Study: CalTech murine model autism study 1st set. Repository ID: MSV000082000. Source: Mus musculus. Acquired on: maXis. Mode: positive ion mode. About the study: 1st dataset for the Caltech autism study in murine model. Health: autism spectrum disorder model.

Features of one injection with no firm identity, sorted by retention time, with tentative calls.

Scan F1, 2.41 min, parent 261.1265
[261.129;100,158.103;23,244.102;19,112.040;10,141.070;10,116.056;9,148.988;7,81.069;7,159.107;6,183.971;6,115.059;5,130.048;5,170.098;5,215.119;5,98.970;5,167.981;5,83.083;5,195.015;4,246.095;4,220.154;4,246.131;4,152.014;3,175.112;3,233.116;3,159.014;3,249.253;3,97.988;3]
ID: By mass alone: 141.070 C11H9+, 112.040 C5H6NO2+.

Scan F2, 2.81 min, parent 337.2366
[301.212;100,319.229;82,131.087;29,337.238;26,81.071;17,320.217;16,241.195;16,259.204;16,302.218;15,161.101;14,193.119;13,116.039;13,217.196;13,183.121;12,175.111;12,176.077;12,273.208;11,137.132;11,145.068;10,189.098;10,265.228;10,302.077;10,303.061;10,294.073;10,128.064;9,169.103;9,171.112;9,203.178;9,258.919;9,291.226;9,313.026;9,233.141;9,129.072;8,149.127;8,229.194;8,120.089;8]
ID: By mass alone: 149.127 C6H17N2O2+, 137.132 C10H17+, 81.071 C6H9+.

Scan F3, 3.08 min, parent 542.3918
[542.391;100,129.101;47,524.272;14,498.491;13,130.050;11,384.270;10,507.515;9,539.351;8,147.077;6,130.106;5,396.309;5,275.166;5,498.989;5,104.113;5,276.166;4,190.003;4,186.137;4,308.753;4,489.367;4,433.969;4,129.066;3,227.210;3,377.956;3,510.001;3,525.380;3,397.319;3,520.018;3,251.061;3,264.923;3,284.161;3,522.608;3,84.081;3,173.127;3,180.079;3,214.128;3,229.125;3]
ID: By mass alone: 130.050 C5H8NO3+, 84.081 C5H10N+.

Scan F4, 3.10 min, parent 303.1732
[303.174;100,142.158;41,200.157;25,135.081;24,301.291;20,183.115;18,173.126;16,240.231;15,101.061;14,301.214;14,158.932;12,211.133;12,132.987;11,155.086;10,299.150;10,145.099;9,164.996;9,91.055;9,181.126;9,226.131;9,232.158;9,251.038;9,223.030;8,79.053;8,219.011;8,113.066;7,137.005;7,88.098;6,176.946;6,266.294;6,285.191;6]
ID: By mass alone: 155.086 C12H11+, 142.158 C9H20N+, 135.081 C9H11O+.

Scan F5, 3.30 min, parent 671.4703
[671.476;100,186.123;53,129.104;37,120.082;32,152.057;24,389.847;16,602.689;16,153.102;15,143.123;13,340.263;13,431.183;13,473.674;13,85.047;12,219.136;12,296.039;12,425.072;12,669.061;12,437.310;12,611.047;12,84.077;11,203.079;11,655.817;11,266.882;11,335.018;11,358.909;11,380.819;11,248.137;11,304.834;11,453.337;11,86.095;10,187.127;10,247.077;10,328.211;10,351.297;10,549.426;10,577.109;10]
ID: By mass alone: 153.102 C8H13N2O+, 86.095 C5H12N+.

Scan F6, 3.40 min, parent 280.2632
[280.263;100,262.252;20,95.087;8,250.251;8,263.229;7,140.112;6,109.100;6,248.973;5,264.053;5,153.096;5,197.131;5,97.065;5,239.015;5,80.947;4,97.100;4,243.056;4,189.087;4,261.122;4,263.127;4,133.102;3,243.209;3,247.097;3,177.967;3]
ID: Ion formula C18H34NO+; adduct and structure open.

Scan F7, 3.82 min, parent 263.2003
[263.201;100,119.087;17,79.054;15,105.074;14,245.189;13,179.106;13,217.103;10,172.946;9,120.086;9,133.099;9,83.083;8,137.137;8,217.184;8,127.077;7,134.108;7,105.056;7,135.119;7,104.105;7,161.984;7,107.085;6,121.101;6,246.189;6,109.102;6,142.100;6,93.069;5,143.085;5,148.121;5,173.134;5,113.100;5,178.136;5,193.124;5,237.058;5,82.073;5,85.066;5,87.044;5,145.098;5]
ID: Ion formula C17H27O2+; adduct and structure open.

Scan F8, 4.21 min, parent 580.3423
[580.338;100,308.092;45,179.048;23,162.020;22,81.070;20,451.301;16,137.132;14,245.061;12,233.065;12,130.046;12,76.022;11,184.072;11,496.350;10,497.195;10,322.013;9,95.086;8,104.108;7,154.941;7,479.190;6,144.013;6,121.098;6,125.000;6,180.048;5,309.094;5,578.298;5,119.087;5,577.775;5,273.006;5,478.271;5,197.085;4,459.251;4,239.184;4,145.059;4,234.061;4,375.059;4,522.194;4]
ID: C30H50N3O6S+; most likely C30H49N3O6S as [M+H]+. No structure assigned.
Annotated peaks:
- 76.022 = C2H6NS+
- 81.070 = C6H9+
- 95.086 = C7H11+
- 119.087 = C6H15S+
- 137.132 = C10H17+
- 145.059 = C5H9N2O3+
- 180.048 = C9H10NOS+
- 233.065 = C7H11N3O6+•
- 478.271 = C25H40N3O4S+
- 496.350 = C30H46N3O3+ (H4O3S lost)
- 580.338 = precursor
Ranked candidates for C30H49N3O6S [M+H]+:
- 0.39 CC(C)=CCCC(C)=CCCC(C)=CCCC(C)=CCNC(CCC(=O)NC(CS)C(=O)NCC(=O)O)C(=O)O
- 0.22 CC(C)=CCCC(C)=CCCC(C)=CCCC(C)=CCSCC(NC(=O)CCC(N)C(=O)O)C(=O)NCC(=O)O
- 0.39 not listed

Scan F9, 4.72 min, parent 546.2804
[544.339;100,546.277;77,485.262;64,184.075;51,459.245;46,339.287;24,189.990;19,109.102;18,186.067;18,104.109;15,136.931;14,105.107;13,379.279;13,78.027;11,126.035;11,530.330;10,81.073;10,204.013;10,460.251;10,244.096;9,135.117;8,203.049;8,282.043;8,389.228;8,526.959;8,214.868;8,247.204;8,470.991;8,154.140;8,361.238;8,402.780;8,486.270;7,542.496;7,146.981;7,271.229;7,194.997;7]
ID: Ion formula C24H46NNaO9P+; adduct and structure open. Another ion of the same compound would help confirm this.

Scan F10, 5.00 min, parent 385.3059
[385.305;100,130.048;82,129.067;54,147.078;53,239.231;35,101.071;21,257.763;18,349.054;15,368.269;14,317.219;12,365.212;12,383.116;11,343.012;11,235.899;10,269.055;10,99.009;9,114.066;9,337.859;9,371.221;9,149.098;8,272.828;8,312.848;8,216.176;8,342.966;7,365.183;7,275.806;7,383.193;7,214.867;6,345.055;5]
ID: [M+H]+ of C21H40N2O4; probably Gln-C16:0, CCCCCCCCCCCCCCCC(=O)NC(CCC(N)=O)C(=O)O or a near isomer.

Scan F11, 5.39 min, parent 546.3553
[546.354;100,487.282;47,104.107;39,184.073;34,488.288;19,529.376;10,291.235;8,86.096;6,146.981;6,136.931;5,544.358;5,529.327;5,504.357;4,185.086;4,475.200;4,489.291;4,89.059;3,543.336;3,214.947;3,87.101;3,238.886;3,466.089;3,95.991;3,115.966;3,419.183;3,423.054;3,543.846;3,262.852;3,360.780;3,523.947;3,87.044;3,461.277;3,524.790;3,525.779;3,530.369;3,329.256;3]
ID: Ion formula probably C26H54NNaO7P+. Likely class: Glycerophospholipids.
Annotated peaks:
- 86.096 = C5H12N+
- 87.044 = C4H7O2+
- 104.107 = C5H14NO+
- 146.981 = C2H5NaO4P+
- 529.327 = C26H51NaO7P+ (NH3 lost)
- 546.354 = precursor

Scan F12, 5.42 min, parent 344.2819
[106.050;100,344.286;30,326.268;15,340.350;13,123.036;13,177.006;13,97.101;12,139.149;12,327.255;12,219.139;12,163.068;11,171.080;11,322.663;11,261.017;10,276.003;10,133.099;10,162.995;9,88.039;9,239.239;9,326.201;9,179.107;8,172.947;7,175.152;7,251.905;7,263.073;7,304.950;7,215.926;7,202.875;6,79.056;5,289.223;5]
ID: Mass differences fit NH3 to 327.255. By mass alone: 106.050 C3H8NO3+, 97.101 C7H13+, 88.039 C3H6NO2+. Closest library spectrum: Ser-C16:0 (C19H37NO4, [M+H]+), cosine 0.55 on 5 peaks; too weak to name it.

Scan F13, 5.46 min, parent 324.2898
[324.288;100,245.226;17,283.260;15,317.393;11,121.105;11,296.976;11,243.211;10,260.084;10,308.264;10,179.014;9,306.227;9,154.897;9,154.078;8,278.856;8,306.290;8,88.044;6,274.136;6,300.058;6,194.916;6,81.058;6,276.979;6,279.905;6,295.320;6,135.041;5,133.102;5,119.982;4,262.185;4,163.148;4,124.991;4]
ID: Ion formula probably C20H38NO2+.

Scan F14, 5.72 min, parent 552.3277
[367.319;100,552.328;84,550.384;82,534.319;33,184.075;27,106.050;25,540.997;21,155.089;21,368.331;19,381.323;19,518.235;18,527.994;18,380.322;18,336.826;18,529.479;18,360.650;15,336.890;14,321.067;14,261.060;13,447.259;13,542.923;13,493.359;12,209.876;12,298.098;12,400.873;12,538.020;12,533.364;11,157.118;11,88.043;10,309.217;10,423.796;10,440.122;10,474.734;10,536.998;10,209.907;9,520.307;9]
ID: A weak lead: LPS 20:1, C26H50NO9P, [M+H]+.

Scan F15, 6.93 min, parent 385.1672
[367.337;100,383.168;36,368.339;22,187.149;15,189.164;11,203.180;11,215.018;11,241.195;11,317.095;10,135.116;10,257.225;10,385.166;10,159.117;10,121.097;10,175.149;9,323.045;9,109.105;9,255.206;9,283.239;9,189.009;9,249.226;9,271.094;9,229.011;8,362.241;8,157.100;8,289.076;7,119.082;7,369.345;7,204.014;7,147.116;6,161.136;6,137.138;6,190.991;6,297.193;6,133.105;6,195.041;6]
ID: By mass alone: 159.117 C12H15+, 135.116 C10H15+.
